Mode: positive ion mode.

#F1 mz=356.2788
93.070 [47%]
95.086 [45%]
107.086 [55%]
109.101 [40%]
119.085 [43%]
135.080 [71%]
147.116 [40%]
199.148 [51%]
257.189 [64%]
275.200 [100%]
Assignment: C20H38NO4+; most likely C20H34O4 as [M+NH4]+. No structure assigned. Confidence 0.88. It comes off at 135 s.
Annotated peaks: 93.070 = C7H9+; 95.086 = C7H11+; 107.086 = C8H11+; 109.101 = C8H13+; 119.085 = C9H11+; 135.080 = C9H11O+; 147.116 = C11H15+

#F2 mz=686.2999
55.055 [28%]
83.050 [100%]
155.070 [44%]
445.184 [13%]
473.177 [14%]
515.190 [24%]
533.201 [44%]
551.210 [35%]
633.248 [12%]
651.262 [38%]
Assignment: Fragments with one fitting formula: 83.050 C5H7O+, 55.055 C4H7+. Formula: undetermined. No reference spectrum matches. It comes off at 136 s.

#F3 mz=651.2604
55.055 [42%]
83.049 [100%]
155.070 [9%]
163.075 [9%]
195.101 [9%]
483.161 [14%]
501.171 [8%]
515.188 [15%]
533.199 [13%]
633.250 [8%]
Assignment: Fragments with one fitting formula: 83.049 C5H7O+, 55.055 C4H7+. Formula: undetermined. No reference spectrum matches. It comes off at 137 s.

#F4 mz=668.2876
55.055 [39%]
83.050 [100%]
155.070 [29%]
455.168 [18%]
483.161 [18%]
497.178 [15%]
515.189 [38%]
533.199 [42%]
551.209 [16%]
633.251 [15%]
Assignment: Mass differences fit H2O + NH3 to 633.251. Fragments with one fitting formula: 83.050 C5H7O+, 55.055 C4H7+. Formula: undetermined. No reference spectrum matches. It comes off at 138 s.

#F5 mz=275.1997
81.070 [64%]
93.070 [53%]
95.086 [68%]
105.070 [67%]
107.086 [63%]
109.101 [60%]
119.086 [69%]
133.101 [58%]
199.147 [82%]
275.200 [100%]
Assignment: Fragments with one fitting formula: 133.101 C10H13+, 119.086 C9H11+, 109.101 C8H13+, 107.086 C8H11+, 105.070 C8H9+, 95.086 C7H11+, 93.070 C7H9+, 81.070 C6H9+. Formula: undetermined. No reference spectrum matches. It comes off at 139 s.

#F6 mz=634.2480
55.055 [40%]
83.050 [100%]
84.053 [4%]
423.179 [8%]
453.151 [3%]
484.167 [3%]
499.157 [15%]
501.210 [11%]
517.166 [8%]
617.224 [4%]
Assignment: Fragments with one fitting formula: 83.050 C5H7O+, 55.055 C4H7+. Formula: undetermined. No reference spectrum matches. It comes off at 139 s.

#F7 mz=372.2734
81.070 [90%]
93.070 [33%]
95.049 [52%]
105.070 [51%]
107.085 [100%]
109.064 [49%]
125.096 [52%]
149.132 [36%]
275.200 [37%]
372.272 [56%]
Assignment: Fragments with one fitting formula: 107.085 C8H11+, 105.070 C8H9+, 95.049 C6H7O+, 93.070 C7H9+, 81.070 C6H9+. Ranked ion formulas (unconfirmed): C20H38NO5+, score 0.27. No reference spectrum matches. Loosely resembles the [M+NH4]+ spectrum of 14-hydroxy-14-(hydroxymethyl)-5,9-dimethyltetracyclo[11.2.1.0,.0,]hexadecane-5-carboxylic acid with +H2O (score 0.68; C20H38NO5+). It comes off at 140 s.

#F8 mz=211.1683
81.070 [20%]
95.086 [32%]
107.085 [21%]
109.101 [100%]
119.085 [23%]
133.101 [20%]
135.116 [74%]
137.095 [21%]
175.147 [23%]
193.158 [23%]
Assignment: C13H23O2+; most likely C13H22O2 as [M+H]+. No structure assigned. Confidence 0.83. It comes off at 140 s.
Annotated peaks: 81.070 = C6H9+; 95.086 = C7H11+; 107.085 = C8H11+; 109.101 = C8H13+

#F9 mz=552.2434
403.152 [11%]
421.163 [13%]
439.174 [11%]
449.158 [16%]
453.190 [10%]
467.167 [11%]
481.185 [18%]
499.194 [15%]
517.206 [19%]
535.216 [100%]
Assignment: Formula: undetermined. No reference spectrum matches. It comes off at 141 s.

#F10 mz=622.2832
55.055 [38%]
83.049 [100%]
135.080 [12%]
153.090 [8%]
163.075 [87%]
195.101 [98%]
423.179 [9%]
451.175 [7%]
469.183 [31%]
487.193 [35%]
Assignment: Fragments with one fitting formula: 83.049 C5H7O+, 55.055 C4H7+. Formula: undetermined. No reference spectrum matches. It comes off at 143 s.

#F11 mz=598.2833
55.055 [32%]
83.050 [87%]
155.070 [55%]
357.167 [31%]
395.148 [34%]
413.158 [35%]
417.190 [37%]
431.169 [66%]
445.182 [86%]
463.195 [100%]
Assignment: Fragments with one fitting formula: 83.050 C5H7O+, 55.055 C4H7+. Formula: undetermined. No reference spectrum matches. It comes off at 143 s.

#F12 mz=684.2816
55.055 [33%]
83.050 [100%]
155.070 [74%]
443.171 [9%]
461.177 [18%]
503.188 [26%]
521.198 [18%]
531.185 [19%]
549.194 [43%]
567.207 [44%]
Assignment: Fragments with one fitting formula: 83.050 C5H7O+, 55.055 C4H7+. Formula: undetermined. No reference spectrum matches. It comes off at 145 s.

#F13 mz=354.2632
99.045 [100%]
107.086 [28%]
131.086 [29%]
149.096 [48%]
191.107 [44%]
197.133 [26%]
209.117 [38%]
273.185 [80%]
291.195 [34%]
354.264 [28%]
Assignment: Tentative composition C20H36NO4+. Confidence 0.69. It comes off at 146 s.
Annotated peaks: 99.045 = C5H7O2+; 107.086 = C8H11+; 131.086 = C10H11+; 149.096 = C10H13O+; 191.107 = C12H15O2+; 209.117 = C12H17O3+; 273.185 = C18H25O2+ (C2H11NO2 lost); 291.195 = C18H27O3+ (C2H9NO lost); 354.264 = C20H36NO4+ precursor

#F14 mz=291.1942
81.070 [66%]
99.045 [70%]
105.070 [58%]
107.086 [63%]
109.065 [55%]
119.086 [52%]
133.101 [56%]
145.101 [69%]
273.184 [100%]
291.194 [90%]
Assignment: Mass differences fit H2O to 273.184. Fragments with one fitting formula: 145.101 C11H13+, 133.101 C10H13+, 119.086 C9H11+, 109.065 C7H9O+, 107.086 C8H11+, 105.070 C8H9+, 99.045 C5H7O2+, 81.070 C6H9+. Formula: undetermined. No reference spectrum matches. It comes off at 149 s.

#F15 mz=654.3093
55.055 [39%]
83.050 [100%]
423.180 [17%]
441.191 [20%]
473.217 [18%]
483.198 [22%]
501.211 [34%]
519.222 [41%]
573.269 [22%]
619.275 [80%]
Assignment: Mass differences fit H2O + NH3 to 619.275. Fragments with one fitting formula: 83.050 C5H7O+. Formula: undetermined. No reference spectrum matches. It comes off at 149 s.

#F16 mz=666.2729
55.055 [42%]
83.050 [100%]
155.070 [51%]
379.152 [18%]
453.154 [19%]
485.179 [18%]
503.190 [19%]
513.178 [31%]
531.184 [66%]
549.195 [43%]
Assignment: Fragments with one fitting formula: 83.050 C5H7O+, 55.055 C4H7+. Formula: undetermined. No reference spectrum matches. It comes off at 150 s.

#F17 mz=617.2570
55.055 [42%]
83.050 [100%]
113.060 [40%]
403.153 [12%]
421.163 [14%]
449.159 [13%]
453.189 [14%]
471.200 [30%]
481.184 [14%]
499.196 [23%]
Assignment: C32H41O12+; most likely C32H40O12 as [M+H]+. No structure assigned. Confidence 0.87. It comes off at 151 s.
Annotated peaks: 55.055 = C4H7+; 83.050 = C5H7O+; 113.060 = C6H9O2+; 499.196 = C27H31O9+

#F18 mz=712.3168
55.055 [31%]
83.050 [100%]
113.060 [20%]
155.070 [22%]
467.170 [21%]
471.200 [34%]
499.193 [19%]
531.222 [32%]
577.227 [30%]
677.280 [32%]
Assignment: C34H50NO15+; most likely C34H46O15 as [M+NH4]+. No structure assigned. Confidence 0.83. It comes off at 153 s.
Annotated peaks: 55.055 = C4H7+; 83.050 = C5H7O+; 113.060 = C6H9O2+; 155.070 = C8H11O3+; 499.193 = C19H33NO14+•; 531.222 = C28H35O10+; 677.280 = C34H45O14+ (H2O + NH3 lost)

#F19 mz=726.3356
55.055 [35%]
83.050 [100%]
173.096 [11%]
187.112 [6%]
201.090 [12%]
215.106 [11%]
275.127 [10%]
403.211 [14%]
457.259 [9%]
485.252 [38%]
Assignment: Fragments with one fitting formula: 83.050 C5H7O+, 55.055 C4H7+. Formula: undetermined. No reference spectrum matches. It comes off at 154 s.

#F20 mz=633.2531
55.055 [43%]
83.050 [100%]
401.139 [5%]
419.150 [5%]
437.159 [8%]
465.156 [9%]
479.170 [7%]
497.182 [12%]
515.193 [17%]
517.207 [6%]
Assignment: C32H41O13+; most likely C32H40O13 as [M+H]+. No structure assigned. Confidence 0.90. It comes off at 157 s.
Annotated peaks: 55.055 = C4H7+; 83.050 = C5H7O+; 497.182 = C27H29O9+; 515.193 = C27H31O10+; 517.207 = C27H33O10+

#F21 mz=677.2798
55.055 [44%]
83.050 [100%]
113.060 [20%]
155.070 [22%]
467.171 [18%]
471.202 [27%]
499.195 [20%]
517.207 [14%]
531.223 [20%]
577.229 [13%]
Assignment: Tentatively 11-epi azadirachtin D, CC=C(C)C(=O)OC1CC(OC(C)=O)C2(C)COC3C2C12COC(O)(C(=O)OC)C2C(C)(C12OC1(C)C1CC2OC2OC=CC21O)C3O or a related isomer (C34H44O14, [M+H]+). Confidence 0.56. It comes off at 157 s.
Annotated peaks: 55.055 = C4H7+; 83.050 = C5H7O+; 113.060 = C6H9O2+; 155.070 = C8H11O3+; 467.171 = C26H27O8+; 471.202 = C26H31O8+; 517.207 = C27H33O10+; 531.223 = C28H35O10+; 577.229 = C29H37O12+
Chance of each structure for C34H44O14 [M+H]+: 11-epi azadirachtin D, CC=C(C)C(=O)OC1CC(OC(C)=O)C2(C)COC3C2C12COC(O)(C(=O)OC)C2C(C)(C12OC1(C)C1CC2OC2OC=CC21O)C3O, p=15%; other, p=85%

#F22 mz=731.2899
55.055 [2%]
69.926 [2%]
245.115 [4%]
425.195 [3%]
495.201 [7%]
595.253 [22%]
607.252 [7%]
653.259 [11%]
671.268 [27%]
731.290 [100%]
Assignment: Ranked ion formulas (unconfirmed): C30H52O18P+, score 0.26. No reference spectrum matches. It comes off at 158 s.

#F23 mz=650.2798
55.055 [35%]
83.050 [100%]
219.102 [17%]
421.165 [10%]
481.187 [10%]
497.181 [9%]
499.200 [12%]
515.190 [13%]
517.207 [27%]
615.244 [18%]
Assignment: Tentative composition C32H44NO13+. Another ion of the same compound would help confirm this. Confidence 0.86. It comes off at 160 s.
Annotated peaks: 55.055 = C4H7+; 83.050 = C5H7O+; 219.102 = C13H15O3+; 517.207 = C27H33O10+; 615.244 = C32H39O12+ (H2O + NH3 lost)

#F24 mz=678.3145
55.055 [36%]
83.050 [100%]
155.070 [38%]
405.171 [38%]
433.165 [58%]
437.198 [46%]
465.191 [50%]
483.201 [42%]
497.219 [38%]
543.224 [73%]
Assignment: Fragments with one fitting formula: 83.050 C5H7O+. Formula: undetermined. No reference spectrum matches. It comes off at 161 s.

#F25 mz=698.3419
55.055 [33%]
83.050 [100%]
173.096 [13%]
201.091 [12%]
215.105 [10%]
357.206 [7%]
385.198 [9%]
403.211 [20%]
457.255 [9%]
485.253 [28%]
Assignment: Fragments with one fitting formula: 83.050 C5H7O+, 55.055 C4H7+. Ranked ion formulas (unconfirmed): C38H49N3NaO8+, score 0.17. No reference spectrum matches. It comes off at 162 s.

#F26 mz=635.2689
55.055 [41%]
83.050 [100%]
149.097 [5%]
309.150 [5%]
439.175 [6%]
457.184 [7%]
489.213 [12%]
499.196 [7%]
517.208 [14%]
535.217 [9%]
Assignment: Tentative composition C32H43O13+. Confidence 0.77. It comes off at 163 s.
Annotated peaks: 55.055 = C4H7+; 83.050 = C5H7O+; 149.097 = C10H13O+; 309.150 = C20H21O3+; 439.175 = C25H27O7+; 489.213 = C26H33O9+; 499.196 = C27H31O9+; 517.208 = C27H33O10+

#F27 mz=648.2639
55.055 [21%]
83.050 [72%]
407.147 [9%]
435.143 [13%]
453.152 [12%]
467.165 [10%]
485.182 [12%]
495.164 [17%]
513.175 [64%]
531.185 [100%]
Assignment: C32H42NO13+; most likely C32H38O13 as [M+NH4]+. No structure assigned. Confidence 0.93. It comes off at 164 s.
Annotated peaks: 55.055 = C4H7+; 83.050 = C5H7O+; 485.182 = C26H29O9+; 513.175 = C27H29O10+

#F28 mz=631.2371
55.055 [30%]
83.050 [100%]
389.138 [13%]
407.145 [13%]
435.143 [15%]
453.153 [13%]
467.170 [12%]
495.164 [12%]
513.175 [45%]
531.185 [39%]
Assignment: Tentative composition C32H39O13+. Another ion of the same compound would help confirm this. Confidence 0.90. It comes off at 164 s.
Annotated peaks: 55.055 = C4H7+; 83.050 = C5H7O+; 467.170 = C26H27O8+; 513.175 = C27H29O10+

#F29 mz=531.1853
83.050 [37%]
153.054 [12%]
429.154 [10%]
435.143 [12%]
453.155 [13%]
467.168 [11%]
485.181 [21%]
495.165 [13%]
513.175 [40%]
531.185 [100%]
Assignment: C27H31O11+; most likely C27H30O11 as [M+H]+. No structure assigned. Confidence 0.79. It comes off at 164 s.
Annotated peaks: 83.050 = C5H7O+; 153.054 = C8H9O3+; 453.155 = C25H25O8+ (C2H6O3 lost); 485.181 = C26H29O9+ (CH2O2 lost); 495.165 = C27H27O9+ (2 H2O lost); 531.185 = C27H31O11+ precursor

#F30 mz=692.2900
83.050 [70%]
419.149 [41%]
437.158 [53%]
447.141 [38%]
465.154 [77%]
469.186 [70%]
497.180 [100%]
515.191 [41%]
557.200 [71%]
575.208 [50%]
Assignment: C34H46NO14+; most likely C34H42O14 as [M+NH4]+. No structure assigned. It comes off at 165 s.

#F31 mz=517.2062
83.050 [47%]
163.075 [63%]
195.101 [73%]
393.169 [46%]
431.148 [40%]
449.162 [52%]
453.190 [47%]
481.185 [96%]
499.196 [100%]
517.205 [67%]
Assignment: Mass differences fit H2O to 499.196. Fragments with one fitting formula: 83.050 C5H7O+. Ranked ion formulas (unconfirmed): C26H30N4NaO6+, score 0.09. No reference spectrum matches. It comes off at 165 s.

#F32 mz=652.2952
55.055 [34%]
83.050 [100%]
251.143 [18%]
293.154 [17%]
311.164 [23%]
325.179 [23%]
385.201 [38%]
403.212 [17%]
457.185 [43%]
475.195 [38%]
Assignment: Tentative composition C32H46NO13+. Another ion of the same compound would help confirm this. Confidence 0.79. It comes off at 166 s.
Annotated peaks: 55.055 = C4H7+; 83.050 = C5H7O+; 293.154 = C20H21O2+; 385.201 = C23H29O5+; 403.212 = C23H31O6+

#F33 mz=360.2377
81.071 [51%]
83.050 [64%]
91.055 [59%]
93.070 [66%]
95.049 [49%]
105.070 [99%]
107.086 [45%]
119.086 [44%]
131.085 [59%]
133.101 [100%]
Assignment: C18H34NO6+; most likely C18H30O6 as [M+NH4]+. No structure assigned. A better scan would help confirm this. Confidence 0.80. It comes off at 166 s.
Annotated peaks: 81.071 = C6H9+; 83.050 = C5H7O+; 91.055 = C7H7+; 93.070 = C7H9+; 95.049 = C6H7O+; 105.070 = C8H9+; 107.086 = C8H11+; 119.086 = C9H11+; 131.085 = C10H11+; 133.101 = C10H13+

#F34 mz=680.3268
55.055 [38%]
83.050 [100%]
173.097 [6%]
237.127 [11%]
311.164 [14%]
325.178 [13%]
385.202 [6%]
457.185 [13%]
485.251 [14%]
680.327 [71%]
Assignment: Fragments with one fitting formula: 83.050 C5H7O+, 55.055 C4H7+. Formula: undetermined. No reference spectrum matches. It comes off at 166 s.

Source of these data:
Organism or sample type: Astrotrichilia valiandra
MS platform: Q Exactive
Material: leaves
Extract: ethyl acetate (100%)
Method: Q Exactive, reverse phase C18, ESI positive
Project: sdiv ecometabolomics toydataset
